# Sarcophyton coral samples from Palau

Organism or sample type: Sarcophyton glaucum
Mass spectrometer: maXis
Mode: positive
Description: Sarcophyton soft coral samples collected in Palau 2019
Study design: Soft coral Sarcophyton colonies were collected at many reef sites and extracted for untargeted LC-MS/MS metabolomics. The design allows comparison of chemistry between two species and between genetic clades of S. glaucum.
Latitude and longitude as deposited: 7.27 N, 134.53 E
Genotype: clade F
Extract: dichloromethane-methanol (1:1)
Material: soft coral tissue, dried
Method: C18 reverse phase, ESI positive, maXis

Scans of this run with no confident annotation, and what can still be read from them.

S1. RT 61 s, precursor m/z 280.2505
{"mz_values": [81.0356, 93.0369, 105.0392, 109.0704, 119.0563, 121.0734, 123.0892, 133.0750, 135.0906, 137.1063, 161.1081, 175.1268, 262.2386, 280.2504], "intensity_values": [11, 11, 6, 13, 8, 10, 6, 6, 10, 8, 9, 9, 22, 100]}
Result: Precursor loses H2O to 262.2386.

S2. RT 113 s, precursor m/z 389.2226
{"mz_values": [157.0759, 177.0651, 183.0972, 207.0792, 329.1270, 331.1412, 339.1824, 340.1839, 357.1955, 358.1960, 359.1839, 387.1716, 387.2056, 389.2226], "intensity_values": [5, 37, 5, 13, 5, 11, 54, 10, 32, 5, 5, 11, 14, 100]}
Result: Precursor loses CH4O to 357.1955. Fragments with one fitting formula: 157.0759 C10H9N2+.

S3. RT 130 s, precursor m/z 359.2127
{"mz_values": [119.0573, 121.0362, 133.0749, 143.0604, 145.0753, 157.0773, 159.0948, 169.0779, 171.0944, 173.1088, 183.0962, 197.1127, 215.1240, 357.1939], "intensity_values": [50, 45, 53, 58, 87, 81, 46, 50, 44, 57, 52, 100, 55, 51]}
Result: Fragments with one fitting formula: 143.0604 C9H7N2+.

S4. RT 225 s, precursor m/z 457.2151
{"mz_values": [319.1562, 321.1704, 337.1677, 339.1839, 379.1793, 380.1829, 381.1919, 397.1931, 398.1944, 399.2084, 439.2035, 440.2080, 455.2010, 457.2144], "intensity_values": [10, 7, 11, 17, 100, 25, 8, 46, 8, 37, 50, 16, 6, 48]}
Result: Precursor loses H2O to 439.2035, C2H4O2 to 397.1931.

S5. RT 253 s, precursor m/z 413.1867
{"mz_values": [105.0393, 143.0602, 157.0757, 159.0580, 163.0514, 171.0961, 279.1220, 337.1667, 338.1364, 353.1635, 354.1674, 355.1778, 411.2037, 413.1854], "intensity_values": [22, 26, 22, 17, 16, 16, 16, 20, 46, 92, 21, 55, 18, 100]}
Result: Fragments with one fitting formula: 157.0757 C10H9N2+, 143.0602 C9H7N2+.

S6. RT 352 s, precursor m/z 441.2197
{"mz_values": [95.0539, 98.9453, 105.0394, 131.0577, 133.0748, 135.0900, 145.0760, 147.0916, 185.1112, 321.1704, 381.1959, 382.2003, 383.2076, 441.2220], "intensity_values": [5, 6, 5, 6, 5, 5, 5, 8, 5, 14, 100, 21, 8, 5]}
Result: Fragments with one fitting formula: 145.0760 C9H9N2+.

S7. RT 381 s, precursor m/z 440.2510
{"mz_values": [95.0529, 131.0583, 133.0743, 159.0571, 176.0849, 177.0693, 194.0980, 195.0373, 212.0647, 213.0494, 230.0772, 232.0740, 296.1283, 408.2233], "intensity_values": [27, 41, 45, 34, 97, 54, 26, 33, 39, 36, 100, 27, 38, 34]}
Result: Precursor loses CH4O to 408.2233.

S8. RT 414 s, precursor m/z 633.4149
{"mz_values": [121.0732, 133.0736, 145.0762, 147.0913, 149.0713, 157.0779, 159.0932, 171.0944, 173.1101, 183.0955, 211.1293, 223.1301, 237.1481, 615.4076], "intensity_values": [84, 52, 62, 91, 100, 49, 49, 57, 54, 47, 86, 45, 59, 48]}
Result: Tentative composition C40H57O6+. This ion alone may not settle the call. Some main peaks are unassigned, so the spectrum may be mixed.

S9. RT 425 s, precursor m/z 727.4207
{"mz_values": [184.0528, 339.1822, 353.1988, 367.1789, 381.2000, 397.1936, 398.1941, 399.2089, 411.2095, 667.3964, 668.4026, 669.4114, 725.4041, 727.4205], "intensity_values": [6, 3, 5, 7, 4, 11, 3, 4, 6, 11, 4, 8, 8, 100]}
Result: Precursor loses C2H4O2 to 667.3964.

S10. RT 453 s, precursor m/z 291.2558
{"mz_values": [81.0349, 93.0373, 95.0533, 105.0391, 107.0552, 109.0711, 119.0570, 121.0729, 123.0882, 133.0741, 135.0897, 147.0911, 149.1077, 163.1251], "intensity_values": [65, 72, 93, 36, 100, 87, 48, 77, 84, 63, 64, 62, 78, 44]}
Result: Fragments with one fitting formula: 149.1077 C9H13N2+.

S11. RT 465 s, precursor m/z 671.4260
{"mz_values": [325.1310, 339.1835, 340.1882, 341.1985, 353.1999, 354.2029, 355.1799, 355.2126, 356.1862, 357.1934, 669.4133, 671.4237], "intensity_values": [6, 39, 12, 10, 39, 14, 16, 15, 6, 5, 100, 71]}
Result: Candidate ion formulas, none certain: C38H59N2O8+ 0.08.

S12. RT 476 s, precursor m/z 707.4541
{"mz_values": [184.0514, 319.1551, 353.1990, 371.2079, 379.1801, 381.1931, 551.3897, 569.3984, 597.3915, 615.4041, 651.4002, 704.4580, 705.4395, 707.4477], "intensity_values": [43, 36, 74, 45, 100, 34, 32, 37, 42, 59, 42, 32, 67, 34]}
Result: No confident match or formula.

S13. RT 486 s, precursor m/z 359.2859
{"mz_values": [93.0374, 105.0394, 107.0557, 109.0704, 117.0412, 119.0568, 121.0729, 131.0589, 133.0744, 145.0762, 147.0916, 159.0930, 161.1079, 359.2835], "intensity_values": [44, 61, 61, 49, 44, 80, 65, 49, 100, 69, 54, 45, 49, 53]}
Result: Fragments with one fitting formula: 145.0762 C9H9N2+.

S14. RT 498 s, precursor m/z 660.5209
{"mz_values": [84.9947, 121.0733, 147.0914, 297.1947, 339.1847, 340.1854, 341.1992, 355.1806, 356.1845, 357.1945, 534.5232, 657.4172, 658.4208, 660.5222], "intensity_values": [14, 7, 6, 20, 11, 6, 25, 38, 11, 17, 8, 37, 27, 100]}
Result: Not annotated.

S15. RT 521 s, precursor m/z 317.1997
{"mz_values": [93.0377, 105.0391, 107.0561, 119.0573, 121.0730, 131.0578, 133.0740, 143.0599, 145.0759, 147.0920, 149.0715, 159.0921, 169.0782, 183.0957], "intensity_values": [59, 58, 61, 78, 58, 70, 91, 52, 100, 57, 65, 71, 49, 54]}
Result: Fragments with one fitting formula: 145.0759 C9H9N2+, 143.0599 C9H7N2+.

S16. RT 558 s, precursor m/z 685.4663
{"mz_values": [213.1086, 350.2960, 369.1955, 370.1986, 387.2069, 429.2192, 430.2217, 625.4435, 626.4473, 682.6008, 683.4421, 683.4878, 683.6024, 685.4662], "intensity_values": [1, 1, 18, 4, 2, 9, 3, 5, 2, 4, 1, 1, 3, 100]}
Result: Precursor loses C2H4O2 to 625.4435.

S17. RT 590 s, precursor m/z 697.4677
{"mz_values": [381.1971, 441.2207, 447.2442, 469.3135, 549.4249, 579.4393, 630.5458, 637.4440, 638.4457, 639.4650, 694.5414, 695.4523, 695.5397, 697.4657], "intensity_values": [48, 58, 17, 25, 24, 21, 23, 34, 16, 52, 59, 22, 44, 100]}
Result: Precursor loses C2H4O2 to 637.4440.

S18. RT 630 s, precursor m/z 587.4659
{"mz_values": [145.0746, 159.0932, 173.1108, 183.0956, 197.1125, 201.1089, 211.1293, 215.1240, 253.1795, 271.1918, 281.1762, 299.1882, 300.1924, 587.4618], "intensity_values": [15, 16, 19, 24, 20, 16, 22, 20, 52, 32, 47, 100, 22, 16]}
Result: Not annotated.

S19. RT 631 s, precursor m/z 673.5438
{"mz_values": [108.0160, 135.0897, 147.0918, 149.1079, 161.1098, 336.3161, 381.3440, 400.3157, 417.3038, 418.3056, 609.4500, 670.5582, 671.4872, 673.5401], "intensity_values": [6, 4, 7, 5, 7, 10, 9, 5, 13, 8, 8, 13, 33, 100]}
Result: Tentative composition C42H73O6+. A better scan would help confirm this.

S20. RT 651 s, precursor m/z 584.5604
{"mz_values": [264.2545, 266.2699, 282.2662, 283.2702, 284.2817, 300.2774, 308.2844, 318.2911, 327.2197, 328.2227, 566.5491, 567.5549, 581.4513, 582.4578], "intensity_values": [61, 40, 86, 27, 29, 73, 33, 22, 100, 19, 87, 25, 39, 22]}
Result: Precursor loses H2O to 566.5491.

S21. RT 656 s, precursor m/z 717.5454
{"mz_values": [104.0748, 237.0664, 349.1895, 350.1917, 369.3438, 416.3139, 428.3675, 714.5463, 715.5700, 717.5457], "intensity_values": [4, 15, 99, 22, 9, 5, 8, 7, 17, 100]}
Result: Candidate ion formulas, none certain: C39H77N2O7S+ 0.41.
